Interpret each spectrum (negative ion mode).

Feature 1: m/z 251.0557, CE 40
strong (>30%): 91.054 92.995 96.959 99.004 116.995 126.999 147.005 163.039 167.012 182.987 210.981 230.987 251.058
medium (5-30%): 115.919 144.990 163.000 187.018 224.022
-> The ion is C12H11O6-. The spectrum may be mixed. RT = 327 s

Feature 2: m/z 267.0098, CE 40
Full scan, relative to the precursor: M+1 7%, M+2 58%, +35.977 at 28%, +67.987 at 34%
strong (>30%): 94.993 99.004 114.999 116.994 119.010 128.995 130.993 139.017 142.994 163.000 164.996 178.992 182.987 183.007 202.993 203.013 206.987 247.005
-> Precursor loses C2H4O2 to 206.987, CH2O2 + H2O to 202.993. No formula scored well. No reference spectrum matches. RT = 329 s

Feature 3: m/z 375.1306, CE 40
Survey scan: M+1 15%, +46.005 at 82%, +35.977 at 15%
strong (>30%): 255.088
medium (5-30%): 212.082 [C12H10N3O- loss of C5H9NO5] 217.919 241.073 [C12H9N4O2- (piece *n1c2nc(=O)[nH]c(=O)c-2nc2cc(C)c(C)cc21)] 256.093
-> Likely Riboflavin, Cc1cc2nc3c(=O)[nH]c(=O)nc-3n(CC(O)C(O)C(O)CO)c2cc1C (C17H20N4O6, [M-H]-). Likely class: Pteridines and derivatives. RT = 325 s.
Possible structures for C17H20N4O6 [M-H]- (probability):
Riboflavin, Cc1cc2nc3c(=O)[nH]c(=O)nc-3n(CC(O)C(O)C(O)CO)c2cc1C (0.77)
Cc1cc(CC(O)C(O)C(O)CO)c2nc3[nH]c(=O)[nH]c(=O)c3nc2c1C (0.07)
Cc1cc2nc(-c3nnco3)c(=O)n(CC(O)C(O)C(O)CO)c2cc1C (0.04)
something else (0.12)

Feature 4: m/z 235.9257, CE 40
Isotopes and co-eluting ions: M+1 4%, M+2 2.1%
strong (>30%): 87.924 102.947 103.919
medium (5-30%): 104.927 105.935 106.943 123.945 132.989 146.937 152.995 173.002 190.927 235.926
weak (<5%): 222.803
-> Likely inorganic or metal-containing ion. RT = 331 s

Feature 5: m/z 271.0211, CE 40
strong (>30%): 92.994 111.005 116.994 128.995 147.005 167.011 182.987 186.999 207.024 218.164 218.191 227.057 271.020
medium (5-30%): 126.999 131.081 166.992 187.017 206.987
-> No formula scored well. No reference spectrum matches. The spectrum may be mixed. RT = 329 s

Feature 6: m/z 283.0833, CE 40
strong (>30%): 171.091 [C11H11N2- loss of C3N2O3] 215.082 [C12H11N2O2- loss of C2N2O] 265.073 [C14H9N4O2- loss of H2O] 283.084 [C14H11N4O3- (precursor)]
medium (5-30%): 86.023 [C3H4NO2- loss of C11H7N3O] 92.049 [C6H6N- loss of C8H5N3O3] 116.049 [C8H6N- loss of C6H5N3O3] 132.990 142.065 [C10H8N- loss of C4H3N3O3] 159.006 170.987 179.012 198.982 212.082 [C12H10N3O- loss of C2HNO2] 221.215 237.065 241.072 [C12H9N4O2- loss of C2H2O] 255.089 [C13H11N4O2- loss of CO]
-> C14H11N4O3-; most likely C14H12N4O3 as [M-H]-. No structure assigned. The spectrum may be mixed. RT = 327 s

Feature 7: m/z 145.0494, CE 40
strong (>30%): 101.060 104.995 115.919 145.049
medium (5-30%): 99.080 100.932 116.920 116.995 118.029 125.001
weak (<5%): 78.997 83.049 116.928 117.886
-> Best ion formula, uncertain: C6H9O4-. Much of the strong signal is not assigned to this ion. The spectrum may be mixed. RT = 332 s

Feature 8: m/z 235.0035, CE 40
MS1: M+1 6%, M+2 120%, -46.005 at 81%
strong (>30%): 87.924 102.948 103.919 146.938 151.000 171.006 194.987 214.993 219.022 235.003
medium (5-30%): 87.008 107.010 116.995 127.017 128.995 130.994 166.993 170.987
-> The ion is C6H4F5O4-. Much of the strong signal is not assigned to this ion. RT = 325 s

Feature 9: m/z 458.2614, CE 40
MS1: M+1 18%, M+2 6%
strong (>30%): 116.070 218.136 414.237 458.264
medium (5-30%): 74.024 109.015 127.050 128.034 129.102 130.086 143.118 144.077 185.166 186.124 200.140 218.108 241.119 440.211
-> No formula scored well. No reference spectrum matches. RT = 330 s

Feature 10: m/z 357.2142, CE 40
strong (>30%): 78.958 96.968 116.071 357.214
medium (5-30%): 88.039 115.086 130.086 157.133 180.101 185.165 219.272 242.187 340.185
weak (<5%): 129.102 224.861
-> The ion is C16H29N4O5-. A better scan would help confirm this. The spectrum may be mixed. RT = 325 s

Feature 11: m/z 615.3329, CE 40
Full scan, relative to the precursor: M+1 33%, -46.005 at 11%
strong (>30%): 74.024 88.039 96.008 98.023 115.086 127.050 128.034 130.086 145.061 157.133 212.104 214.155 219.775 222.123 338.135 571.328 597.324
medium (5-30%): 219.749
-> Candidate ion formulas, none certain: C36H44FN4O4- (91% of fragment height); C39H43N4O3- (91% of fragment height). If C36H44FN4O4-: fragment formulas: 597.324 C36H42FN4O3-, 214.155 C10H20N3O2-, 157.133 C8H17N2O-, 145.061 C5H9N2O3-, 130.086 C6H12NO2-, 128.034 C5H6NO3-, 127.050 C5H7N2O2-, 115.086 C5H11N2O-, 96.008 C4H2NO2-, 88.039 C3H6NO2-, 74.024 C2H4NO2-. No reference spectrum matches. RT = 332 s

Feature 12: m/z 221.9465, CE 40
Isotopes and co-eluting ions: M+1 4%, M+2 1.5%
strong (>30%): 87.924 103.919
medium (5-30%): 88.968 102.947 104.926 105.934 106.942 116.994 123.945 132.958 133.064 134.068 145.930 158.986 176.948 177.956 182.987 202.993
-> Likely inorganic or metal-containing ion. RT = 330 s

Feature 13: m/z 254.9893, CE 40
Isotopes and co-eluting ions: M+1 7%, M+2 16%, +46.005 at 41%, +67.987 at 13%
strong (>30%): 104.994 [C4F3- loss of C2H2F4O3] 142.991 [C4F5- loss of C2H2F2O3] 170.987 187.000 190.993 [C5HF6O- loss of CHFO2] 212.046
medium (5-30%): 92.994 [C3F3- loss of C3H2F4O3] 108.020 121.028 128.995 151.017 161.021 166.993 194.987 [C4HF6O2- loss of C2HFO] 214.993 218.817 234.980 235.001
-> Best ion formula, uncertain: C6H2F7O3-. RT = 330 s

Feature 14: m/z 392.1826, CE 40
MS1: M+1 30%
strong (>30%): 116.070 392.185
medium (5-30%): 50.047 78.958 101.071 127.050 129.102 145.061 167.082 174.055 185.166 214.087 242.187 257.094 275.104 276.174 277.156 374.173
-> Precursor loses H2O to 374.173. Candidate ion formulas, none certain: C19H26N3O6- (91% of fragment height). Top candidate: [M-H]- of C19H27N3O6. If C19H26N3O6-: assigned ions: 374.173 C19H24N3O5-, 277.156 C15H21N2O3-, 275.104 C14H15N2O4-, 214.087 C13H12NO2-, 185.166 C10H21N2O-, 174.055 C10H8NO2-, 167.082 C8H11N2O2-, 145.061 C5H9N2O3-, 129.102 C6H13N2O-, 127.050 C5H7N2O2-, 116.070 C5H10NO2-, 101.071 C4H9N2O-. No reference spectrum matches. RT = 327 s

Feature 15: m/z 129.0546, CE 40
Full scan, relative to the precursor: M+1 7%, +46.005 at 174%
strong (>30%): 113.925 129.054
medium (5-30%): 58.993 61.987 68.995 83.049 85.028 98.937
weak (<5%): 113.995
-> Best ion formula, uncertain: C6H9O3-. Another ion of the same compound would help confirm this. RT = 330 s

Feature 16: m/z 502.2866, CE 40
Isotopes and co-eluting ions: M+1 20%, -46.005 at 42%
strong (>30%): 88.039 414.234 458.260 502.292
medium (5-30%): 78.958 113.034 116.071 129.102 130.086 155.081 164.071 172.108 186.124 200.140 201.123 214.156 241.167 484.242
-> No formula scored well. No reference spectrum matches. RT = 327 s

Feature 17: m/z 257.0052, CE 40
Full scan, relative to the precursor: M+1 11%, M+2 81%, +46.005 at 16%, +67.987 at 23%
strong (>30%): 102.999 [C4HF2O- loss of C2H3F5O2] 152.996 [C5HF4O- loss of CH3F3O2] 173.002 [C5H2F5O- loss of CH2F2O2] 193.008 [C5H3F6O- loss of CHFO2] 257.005 [C6H4F7O3- (precursor)]
medium (5-30%): 78.999 90.999 92.994 [C3F3- loss of C3H4F4O3] 104.994 [C4F3- loss of C2H4F4O3] 111.005 123.005 [C4H2F3O- loss of C2H2F4O2] 125.001 128.995 132.990 [C5F3O- loss of CH4F4O2] 142.991 [C4F5- loss of C2H4F2O3] 213.015 [C5H4F7O- loss of CO2] 216.990 236.998 [C6H3F6O3- loss of HF]
-> Best ion formula, uncertain: C6H4F7O3-. RT = 330 s

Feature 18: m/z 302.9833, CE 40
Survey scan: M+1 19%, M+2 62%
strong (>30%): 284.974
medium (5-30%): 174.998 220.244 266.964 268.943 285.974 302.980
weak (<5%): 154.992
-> Likely inorganic or metal-containing ion. RT = 327 s

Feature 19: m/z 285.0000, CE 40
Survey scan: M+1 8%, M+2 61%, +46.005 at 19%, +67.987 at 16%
strong (>30%): 92.994 [C3F3- loss of C4H4F4O4] 104.994 [C4F3- loss of C3H4F4O4] 116.994 [C5F3- loss of C2H4F4O4] 132.990 [C5F3O- loss of C2H4F4O3] 134.929 137.001 152.995 154.991 157.007 [C5H2F5- loss of C2H2F2O4] 160.984 178.919 180.991 183.913 200.997 202.993 216.990 220.983 [C6F7O- loss of CH2O2 + H2O] 268.943
-> The ion is C7H4F7O4-. A better scan would help confirm this. RT = 330 s

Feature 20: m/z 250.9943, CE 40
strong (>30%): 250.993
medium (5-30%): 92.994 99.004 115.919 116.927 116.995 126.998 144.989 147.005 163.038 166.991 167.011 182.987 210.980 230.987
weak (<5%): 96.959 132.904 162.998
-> Best ion formula, uncertain: C7H2F7O2-. The spectrum may be mixed. RT = 330 s

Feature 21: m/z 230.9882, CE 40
strong (>30%): 182.987 230.987 [C7HF6O2- (precursor)]
medium (5-30%): 94.992 116.995 [C5F3- loss of C2HF3O2] 144.989 147.006 154.992 [C5F5- loss of C2HFO2] 162.999 190.993 210.981 [C7F5O2- loss of HF] 211.001
weak (<5%): 99.004 [C5HF2- loss of C2F4O2] 99.925 126.998 128.995 136.984 [C4F3O2- loss of C3HF3] 167.010 183.005
-> C7HF6O2-; most likely C7H2F6O2 as [M-H]-. No structure assigned. A better scan would help confirm this. The spectrum may be mixed. RT = 330 s

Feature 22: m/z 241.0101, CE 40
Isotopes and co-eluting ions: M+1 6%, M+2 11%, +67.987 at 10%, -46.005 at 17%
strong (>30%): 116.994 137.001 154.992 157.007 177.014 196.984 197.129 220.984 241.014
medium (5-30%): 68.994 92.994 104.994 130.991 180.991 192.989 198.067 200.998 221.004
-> Precursor loses HF to 221.004. No formula scored well. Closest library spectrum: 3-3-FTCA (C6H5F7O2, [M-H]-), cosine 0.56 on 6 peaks; too weak to name it. RT = 331 s

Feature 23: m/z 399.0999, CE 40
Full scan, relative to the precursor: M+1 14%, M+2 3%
strong (>30%): 78.958 [O3P-] 399.099 [C13H24N2O8PS- (precursor)]
medium (5-30%): 96.968 [H2O4P-] 357.089 [C11H22N2O7PS- loss of C2H2O]
-> Tentatively S-acetylphosphopantotheine, CC(=O)SCCNC(=O)CCNC(=O)C(O)C(C)(C)COP(=O)(O)O or a related isomer (C13H25N2O8PS, [M-H]-). Likely class: Carboxylic acids and derivatives. RT = 325 s.
Possible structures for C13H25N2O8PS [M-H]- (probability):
S-acetylphosphopantotheine, CC(=O)SCCNC(=O)CCNC(=O)C(O)C(C)(C)COP(=O)(O)O (0.38)
something else (0.62)

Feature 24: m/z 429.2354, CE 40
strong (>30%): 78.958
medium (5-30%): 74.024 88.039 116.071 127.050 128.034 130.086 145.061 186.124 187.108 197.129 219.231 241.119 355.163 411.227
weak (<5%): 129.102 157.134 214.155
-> Best ion formula, uncertain: C19H33N4O7-. A better scan would help confirm this. The spectrum may be mixed. RT = 326 s

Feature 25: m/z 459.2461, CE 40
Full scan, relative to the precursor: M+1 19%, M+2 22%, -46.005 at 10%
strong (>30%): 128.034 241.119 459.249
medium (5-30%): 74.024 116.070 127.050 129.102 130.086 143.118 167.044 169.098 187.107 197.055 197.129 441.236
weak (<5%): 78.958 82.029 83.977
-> Precursor loses H2O to 441.236. No formula scored well. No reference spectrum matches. RT = 328 s

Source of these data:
Species: Edwardsiella tarda
Instrument: Agilent 6470A
Preparation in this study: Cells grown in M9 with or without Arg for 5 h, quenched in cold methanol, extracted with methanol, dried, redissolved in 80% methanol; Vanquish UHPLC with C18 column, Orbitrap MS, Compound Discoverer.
This injection: strain: ATCC 15947; treatment: exogenous L-arginine; time: 5 h; medium: M9 minimal medium; material: Bacterial cells
Study: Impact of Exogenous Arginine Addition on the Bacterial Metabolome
